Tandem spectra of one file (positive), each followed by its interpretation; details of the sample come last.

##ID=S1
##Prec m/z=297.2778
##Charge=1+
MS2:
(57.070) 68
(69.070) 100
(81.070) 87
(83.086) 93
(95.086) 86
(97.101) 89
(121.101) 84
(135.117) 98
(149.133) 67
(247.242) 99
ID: A weak lead: FA 18:1 methyl ester, C19H36O2, [M+H]+. Observed at 345 s.
Peak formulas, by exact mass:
- 247.242: C18H31+
- 149.133: C11H17+
- 135.117: C10H15+
- 97.101: C7H13+
- 95.086: C7H11+
- 83.086: C6H11+
- 81.070: C6H9+
- 69.070: C5H9+
- 57.070: C4H9+

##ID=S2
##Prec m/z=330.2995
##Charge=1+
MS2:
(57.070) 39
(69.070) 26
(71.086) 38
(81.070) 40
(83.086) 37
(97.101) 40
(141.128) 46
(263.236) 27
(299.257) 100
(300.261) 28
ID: C19H40NO3+; most likely C19H36O3 as [M+NH4]+. No structure assigned. Observed at 346 s.
Peak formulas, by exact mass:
- 299.257: C18H35O3+
- 263.236: C18H31O+
- 141.128: C9H17O+
- 97.101: C7H13+
- 83.086: C6H11+
- 81.070: C6H9+
- 71.086: C5H11+
- 69.070: C5H9+
- 57.070: C4H9+

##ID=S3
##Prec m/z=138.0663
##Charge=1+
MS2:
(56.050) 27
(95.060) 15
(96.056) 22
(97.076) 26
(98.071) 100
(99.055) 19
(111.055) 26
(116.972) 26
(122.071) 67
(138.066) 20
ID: Ion formula probably C6H8N3O+. Observed at 346 s.
Peak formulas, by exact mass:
- 138.066: C6H8N3O+ precursor
- 111.055: C5H7N2O+
- 99.055: C4H7N2O+
- 96.056: C4H6N3+
- 95.060: C5H7N2+
- 56.050: C3H6N+

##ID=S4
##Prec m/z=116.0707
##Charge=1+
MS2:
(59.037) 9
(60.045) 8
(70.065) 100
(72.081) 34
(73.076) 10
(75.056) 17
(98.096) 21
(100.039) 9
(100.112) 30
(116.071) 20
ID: [M+H]+ of C5H9NO2, probably Proline, O=C(O)C1CCCN1. Observed at 347 s.
Chance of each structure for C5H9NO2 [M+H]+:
- Proline, O=C(O)C1CCCN1, p=71%
- 2-(prop-1-enylamino)acetic acid, CC=CNCC(=O)O, p=5%
- not listed, p=24%
Peak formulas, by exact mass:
- 116.071: C5H10NO2+ precursor
- 100.039: C4H6NO2+
- 72.081: C4H10N+
- 70.065: C4H8N+ pyrrolinium (proline/pyrrolidine immonium)
- 60.045: C2H6NO+

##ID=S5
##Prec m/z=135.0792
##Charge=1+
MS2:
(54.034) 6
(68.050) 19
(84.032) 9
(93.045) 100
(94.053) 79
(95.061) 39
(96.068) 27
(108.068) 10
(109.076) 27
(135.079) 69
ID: Ion formula probably C9H11O+. A better scan would help confirm this. Much of the strong signal is not assigned to this ion. Observed at 347 s.

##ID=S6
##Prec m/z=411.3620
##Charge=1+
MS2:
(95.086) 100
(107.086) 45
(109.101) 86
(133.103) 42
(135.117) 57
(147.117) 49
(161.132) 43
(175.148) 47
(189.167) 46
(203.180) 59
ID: C29H47O+; most likely C29H46O as [M+H]+. No structure assigned. Observed at 347 s.
Peak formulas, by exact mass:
- 203.180: C15H23+
- 175.148: C13H19+
- 161.132: C12H17+
- 147.117: C11H15+
- 135.117: C10H15+
- 109.101: C8H13+
- 107.086: C8H11+
- 95.086: C7H11+

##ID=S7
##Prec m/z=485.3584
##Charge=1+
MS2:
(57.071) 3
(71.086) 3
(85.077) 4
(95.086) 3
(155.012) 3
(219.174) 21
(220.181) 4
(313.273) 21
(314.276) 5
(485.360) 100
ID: C29H50NaO4+; most likely C29H50O4 as [M+Na]+. No structure assigned. Likely class: Prenol lipids. Another ion of the same compound would help confirm this. Observed at 348 s.
Peak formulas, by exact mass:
- 485.360: C29H50NaO4+ precursor
- 313.273: C19H37O3+
- 219.174: C15H23O+
- 95.086: C7H11+
- 71.086: C5H11+
- 57.071: C4H9+

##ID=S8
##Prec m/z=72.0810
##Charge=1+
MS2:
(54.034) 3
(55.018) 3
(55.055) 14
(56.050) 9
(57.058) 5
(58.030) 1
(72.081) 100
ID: C4H10N+; most likely C4H9N as [M+H]+. No structure assigned. Observed at 349 s.
Chance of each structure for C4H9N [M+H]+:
- Pyrrolidine, C1CCNC1, p=26%
- 3-Buten-1-amine, C=CCCN, p=8%
- cyclopropyl(methanidyl)azanium, [CH2-][NH2+]C1CC1, p=3%
- not listed, p=63%
Peak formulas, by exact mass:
- 72.081: C4H10N+ precursor
- 56.050: C3H6N+
- 55.055: C4H7+

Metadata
Source: Mus musculus
MS platform: Q-Exactive
Preparation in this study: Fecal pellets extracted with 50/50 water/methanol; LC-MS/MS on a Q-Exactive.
Sample: medium: high-fat diet; material: feces; time: collection 1; genotype: LDLR knockout; latitude and longitude as deposited: 32.84 N, 117.26 W; treatment: intermittent hypoxia (IHH); dose: 4 weeks; extract: 50/50 water/methanol; cage: 9; setting: In chamber
Title: Mouse Fecal Metabolites
MassIVE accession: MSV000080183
